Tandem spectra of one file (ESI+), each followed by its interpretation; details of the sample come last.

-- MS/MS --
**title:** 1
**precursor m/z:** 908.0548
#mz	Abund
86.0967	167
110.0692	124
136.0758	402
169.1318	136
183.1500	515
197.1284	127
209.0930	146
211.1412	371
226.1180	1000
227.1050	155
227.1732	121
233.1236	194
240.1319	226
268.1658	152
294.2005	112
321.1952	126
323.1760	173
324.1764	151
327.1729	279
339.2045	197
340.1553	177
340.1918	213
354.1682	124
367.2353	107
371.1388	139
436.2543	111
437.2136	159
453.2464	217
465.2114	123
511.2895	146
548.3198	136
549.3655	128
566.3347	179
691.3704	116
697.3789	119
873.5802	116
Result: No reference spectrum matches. No formula scored well. Fragments with one fitting formula: 136.0758 C8H10NO+, 86.0967 C5H12N+. Elutes at 5.5 min.

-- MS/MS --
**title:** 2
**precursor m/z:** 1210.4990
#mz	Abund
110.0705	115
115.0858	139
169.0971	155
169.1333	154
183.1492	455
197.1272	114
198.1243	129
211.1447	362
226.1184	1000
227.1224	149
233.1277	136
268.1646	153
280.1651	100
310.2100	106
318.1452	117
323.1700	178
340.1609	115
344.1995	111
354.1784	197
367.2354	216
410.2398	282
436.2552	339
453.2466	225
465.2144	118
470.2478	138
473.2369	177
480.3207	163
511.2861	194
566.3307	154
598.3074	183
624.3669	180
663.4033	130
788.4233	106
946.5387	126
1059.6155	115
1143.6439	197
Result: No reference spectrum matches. No formula scored well. Fragments with one fitting formula: 115.0858 C5H11N2O+, 110.0705 C5H8N3+. Elutes at 5.1 min.

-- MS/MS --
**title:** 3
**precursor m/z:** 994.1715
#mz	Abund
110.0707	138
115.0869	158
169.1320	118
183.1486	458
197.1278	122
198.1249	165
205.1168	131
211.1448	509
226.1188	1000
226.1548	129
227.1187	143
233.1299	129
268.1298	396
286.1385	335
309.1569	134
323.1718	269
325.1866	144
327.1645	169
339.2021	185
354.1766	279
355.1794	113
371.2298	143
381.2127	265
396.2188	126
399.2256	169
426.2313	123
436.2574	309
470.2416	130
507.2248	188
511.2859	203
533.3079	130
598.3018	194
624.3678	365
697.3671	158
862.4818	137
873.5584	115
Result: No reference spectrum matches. No formula scored well. Fragments with one fitting formula: 115.0869 C5H11N2O+, 110.0707 C5H8N3+. Elutes at 5.2 min.

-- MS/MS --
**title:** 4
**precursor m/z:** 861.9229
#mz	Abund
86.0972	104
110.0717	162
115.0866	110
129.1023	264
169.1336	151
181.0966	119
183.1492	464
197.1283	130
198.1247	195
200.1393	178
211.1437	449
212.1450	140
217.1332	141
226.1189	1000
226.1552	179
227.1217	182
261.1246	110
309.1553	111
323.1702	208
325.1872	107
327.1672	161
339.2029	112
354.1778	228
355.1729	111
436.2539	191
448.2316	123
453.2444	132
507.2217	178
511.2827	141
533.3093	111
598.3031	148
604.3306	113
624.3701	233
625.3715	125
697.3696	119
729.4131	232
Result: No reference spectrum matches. No formula scored well. Fragments with one fitting formula: 129.1023 C6H13N2O+, 115.0866 C5H11N2O+, 86.0972 C5H12N+. Elutes at 5.0 min.

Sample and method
Organism: Homo sapiens
Acquired on: maXis
Extract: methanol-water (4:1)
Clinical group: healthy
Material: breast milk
Method: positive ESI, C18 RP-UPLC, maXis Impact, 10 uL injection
Tags: breast milk, GNPS, SEED CMI
Repository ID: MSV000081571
